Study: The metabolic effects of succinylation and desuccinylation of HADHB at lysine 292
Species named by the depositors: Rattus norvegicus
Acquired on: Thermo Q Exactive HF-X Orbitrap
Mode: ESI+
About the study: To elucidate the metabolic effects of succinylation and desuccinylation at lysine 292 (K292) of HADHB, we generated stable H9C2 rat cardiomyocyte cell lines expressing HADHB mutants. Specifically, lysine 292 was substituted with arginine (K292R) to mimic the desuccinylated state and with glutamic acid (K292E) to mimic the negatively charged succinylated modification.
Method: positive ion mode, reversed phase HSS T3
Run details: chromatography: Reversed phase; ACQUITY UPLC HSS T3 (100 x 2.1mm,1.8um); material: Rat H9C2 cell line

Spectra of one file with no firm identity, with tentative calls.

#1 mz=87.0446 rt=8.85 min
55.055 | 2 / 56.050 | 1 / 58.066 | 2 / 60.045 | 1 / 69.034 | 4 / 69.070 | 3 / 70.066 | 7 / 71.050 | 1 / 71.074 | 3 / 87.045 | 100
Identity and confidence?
Losses from the precursor: H2O to 69.034. By mass alone: 71.050 C4H7O+, 69.034 C4H5O+.

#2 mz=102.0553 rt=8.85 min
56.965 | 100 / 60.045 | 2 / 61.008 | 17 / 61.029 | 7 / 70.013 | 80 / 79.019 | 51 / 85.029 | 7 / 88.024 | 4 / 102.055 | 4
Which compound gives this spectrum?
Best ion formula, uncertain: C4H8NO2+. Some main peaks are unassigned, so the spectrum may be mixed.

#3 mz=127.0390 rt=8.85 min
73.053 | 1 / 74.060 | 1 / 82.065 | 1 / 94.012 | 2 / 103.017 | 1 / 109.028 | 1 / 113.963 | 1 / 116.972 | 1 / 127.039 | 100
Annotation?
Composition C6H7O3+; not identified further.

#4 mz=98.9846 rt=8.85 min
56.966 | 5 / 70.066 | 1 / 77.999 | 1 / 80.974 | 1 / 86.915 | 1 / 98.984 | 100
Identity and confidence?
Likely inorganic or metal-containing ion. (p = 0.65)

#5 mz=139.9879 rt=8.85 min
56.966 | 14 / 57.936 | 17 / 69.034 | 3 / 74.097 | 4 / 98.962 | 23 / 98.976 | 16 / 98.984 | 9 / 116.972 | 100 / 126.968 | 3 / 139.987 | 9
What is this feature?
Likely inorganic or metal-containing ion. (p = 0.80)

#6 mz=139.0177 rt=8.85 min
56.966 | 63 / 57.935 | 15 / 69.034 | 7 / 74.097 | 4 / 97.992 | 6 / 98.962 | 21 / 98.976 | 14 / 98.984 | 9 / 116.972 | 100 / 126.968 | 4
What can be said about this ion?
Likely inorganic or metal-containing ion. (p = 0.80)

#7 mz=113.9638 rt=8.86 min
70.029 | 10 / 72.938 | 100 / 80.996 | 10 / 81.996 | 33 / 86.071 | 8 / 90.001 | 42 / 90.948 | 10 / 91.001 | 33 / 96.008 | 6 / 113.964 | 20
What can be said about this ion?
Probably not a sample metabolite as such: iron adduct ion, FeC2H4NO+. A better scan would help confirm this. (p = 0.95)

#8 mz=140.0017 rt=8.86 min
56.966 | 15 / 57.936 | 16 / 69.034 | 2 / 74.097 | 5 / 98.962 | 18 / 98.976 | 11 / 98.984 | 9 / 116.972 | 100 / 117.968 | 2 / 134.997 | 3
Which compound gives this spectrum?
Likely inorganic or metal-containing ion. (p = 0.80)

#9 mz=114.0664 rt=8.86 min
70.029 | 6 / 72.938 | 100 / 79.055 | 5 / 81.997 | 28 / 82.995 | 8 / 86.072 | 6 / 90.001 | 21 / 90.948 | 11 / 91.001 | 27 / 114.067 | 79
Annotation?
Best ion formula, uncertain: C4H8N3O+.

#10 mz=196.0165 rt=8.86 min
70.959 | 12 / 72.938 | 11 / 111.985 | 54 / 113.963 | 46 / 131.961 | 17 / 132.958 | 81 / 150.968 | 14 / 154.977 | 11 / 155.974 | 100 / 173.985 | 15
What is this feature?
Likely inorganic or metal-containing ion. (p = 0.80)

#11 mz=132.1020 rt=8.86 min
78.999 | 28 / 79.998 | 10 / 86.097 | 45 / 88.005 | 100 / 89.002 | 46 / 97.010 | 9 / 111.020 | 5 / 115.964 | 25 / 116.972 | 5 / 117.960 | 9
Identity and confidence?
Composition C6H14NO2+; not identified further. Some main peaks are unassigned, so the spectrum may be mixed.

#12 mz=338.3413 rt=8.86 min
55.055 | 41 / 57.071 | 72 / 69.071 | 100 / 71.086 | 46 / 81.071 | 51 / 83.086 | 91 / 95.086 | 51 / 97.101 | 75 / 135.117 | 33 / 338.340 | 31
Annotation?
Likely formula C22H43NO ([M+H]+, ion C22H44NO+). Class: Fatty Acyls. (p = 0.93).
Peak formulas, by exact mass: m/z 55.055 C4H7+; m/z 57.071 C4H9+; m/z 69.071 C5H9+; m/z 71.086 C5H11+; m/z 81.071 C6H9+; m/z 83.086 C6H11+; m/z 95.086 C7H11+; m/z 97.101 C7H13+; m/z 135.117 C10H15+; m/z 338.340 C22H44NO+ precursor

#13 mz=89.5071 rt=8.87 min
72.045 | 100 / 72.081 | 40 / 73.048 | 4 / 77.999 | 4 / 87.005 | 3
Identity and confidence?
Unassigned.

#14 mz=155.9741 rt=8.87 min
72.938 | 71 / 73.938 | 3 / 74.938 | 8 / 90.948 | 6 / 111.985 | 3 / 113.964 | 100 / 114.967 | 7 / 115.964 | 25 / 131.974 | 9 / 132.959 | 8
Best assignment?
Likely inorganic or metal-containing ion. (p = 0.80)

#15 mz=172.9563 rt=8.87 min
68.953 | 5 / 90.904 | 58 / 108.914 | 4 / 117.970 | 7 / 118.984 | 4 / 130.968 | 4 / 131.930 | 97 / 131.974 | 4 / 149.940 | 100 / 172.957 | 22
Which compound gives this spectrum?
Likely inorganic or metal-containing ion. (p = 0.80)

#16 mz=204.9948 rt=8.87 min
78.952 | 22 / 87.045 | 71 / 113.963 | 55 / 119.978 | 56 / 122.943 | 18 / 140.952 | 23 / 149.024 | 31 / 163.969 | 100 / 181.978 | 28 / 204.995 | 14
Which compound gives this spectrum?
Likely inorganic or metal-containing ion. A better scan would help confirm this. (p = 0.78)

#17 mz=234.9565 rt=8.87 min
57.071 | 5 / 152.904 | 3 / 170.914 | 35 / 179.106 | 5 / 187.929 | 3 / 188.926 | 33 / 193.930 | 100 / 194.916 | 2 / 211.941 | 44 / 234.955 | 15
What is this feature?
Likely inorganic or metal-containing ion. (p = 0.80)

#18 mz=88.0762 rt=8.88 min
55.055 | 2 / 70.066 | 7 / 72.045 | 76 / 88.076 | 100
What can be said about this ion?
Likely formula C4H9NO ([M+H]+, ion C4H10NO+). (p = 0.76).
Peak formulas, by exact mass: m/z 70.066 C4H8N+ (H2O lost); m/z 72.045 C3H6NO+ (CH4 lost); m/z 88.076 C4H10NO+ precursor
Possible structures for C4H9NO [M+H]+ (probability): 0.34 Dimethylacetamide, CC(=O)N(C)C; 0.14 Butyramide, CCCC(N)=O; 0.11 Isobutyramide, CC(C)C(N)=O; 0.04 3-aminobut-3-en-1-ol, C=C(N)CCO; 0.04 3-iminobutan-1-ol, CC(=N)CCO; 0.33 not listed

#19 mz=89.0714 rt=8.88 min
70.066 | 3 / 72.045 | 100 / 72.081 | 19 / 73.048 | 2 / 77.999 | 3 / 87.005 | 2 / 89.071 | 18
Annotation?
Likely formula C3H8N2O ([M+H]+, ion C3H9N2O+). (p = 0.85).
Peak formulas, by exact mass: m/z 72.045 C3H6NO+ (NH3 lost); m/z 89.071 C3H9N2O+ precursor
Possible structures for C3H8N2O [M+H]+ (probability): 0.07 1,1-Dimethylurea, CN(C)C(N)=O; 0.04 alaninamide, CC(N)C(N)=O; 0.03 beta-alaninamide, NCCC(N)=O; 0.86 not listed

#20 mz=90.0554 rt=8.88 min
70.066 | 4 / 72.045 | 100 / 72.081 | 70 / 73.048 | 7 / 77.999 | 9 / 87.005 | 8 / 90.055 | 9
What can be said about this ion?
Likely formula C3H7NO2 ([M+H]+, ion C3H8NO2+). (p = 0.87).
Peak formulas, by exact mass: m/z 72.045 C3H6NO+ (H2O lost); m/z 90.055 C3H8NO2+ precursor
Possible structures for C3H7NO2 [M+H]+ (probability): 0.23 Alanine, CC(N)C(=O)O; 0.04 1-amino-1-hydroxypropan-2-one, CC(=O)C(N)O; 0.73 not listed

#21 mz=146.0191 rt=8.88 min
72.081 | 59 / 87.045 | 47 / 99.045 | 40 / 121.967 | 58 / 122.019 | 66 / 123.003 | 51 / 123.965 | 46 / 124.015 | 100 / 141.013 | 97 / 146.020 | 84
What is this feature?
No annotation.

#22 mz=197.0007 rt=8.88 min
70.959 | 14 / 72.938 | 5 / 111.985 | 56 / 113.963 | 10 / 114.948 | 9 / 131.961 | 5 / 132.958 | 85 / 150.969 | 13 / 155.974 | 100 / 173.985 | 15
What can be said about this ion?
Likely inorganic or metal-containing ion. (p = 0.80)

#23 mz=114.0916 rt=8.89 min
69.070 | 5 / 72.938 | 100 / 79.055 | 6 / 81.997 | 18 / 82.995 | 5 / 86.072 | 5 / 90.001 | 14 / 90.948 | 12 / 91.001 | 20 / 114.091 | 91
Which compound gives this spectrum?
Best ion formula, uncertain: C6H12NO+.

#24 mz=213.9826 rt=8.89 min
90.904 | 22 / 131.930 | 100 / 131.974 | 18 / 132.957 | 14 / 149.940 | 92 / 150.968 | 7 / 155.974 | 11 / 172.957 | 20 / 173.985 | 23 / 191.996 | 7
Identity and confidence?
Likely inorganic or metal-containing ion. (p = 0.80)

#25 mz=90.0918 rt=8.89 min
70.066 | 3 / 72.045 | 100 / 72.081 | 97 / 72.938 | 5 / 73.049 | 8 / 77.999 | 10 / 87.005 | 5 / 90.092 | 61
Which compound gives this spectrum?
Likely formula C4H11NO ([M+H]+, ion C4H12NO+).

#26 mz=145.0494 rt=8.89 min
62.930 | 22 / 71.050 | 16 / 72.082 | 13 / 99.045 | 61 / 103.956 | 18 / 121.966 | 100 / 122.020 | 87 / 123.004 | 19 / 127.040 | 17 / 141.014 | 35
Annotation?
Composition C6H9O4+; not identified further. Some main peaks are unassigned, so the spectrum may be mixed.

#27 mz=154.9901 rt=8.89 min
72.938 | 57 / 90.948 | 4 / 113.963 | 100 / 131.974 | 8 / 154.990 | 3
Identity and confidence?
Likely inorganic or metal-containing ion. (p = 0.80)

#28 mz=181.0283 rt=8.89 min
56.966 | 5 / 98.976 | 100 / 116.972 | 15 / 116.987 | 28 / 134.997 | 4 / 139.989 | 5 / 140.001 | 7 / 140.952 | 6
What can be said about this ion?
Likely inorganic or metal-containing ion. (p = 0.80)

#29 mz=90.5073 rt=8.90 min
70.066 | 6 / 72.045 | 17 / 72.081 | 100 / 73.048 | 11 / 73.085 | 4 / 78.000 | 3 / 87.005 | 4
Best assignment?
Unassigned.

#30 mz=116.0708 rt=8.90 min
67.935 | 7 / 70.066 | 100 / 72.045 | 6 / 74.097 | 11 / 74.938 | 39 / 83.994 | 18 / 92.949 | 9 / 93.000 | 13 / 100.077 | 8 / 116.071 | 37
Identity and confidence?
[M+H]+ of C5H9NO2, probably Proline, O=C(O)C1CCCN1. Class: Carboxylic acids and derivatives. (p = 0.76).
Peak formulas, by exact mass: m/z 70.066 C4H8N+ pyrrolinium (proline/pyrrolidine immonium); m/z 72.045 C3H6NO+ (C2H4O lost); m/z 116.071 C5H10NO2+ precursor
Possible structures for C5H9NO2 [M+H]+ (probability): 0.76 Proline, O=C(O)C1CCCN1; 0.03 2-(prop-1-enylamino)acetic acid, CC=CNCC(=O)O; 0.21 not listed

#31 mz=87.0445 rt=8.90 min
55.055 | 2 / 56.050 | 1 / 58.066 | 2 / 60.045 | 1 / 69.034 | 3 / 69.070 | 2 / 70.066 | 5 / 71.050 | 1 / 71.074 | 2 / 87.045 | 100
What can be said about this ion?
Losses from the precursor: H2O to 69.034. By mass alone: 69.034 C4H5O+, 55.055 C4H7+.

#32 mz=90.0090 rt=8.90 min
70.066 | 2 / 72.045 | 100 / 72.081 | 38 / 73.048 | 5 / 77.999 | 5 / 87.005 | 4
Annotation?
Not annotated.

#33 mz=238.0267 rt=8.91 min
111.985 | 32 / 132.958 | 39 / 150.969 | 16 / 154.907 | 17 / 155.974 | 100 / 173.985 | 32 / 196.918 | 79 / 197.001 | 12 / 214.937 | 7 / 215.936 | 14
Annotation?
Likely inorganic or metal-containing ion. (p = 0.80)

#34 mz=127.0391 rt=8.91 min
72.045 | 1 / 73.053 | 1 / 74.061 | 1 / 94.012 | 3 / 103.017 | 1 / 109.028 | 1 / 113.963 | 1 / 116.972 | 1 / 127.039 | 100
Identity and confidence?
Composition C6H7O3+; not identified further.
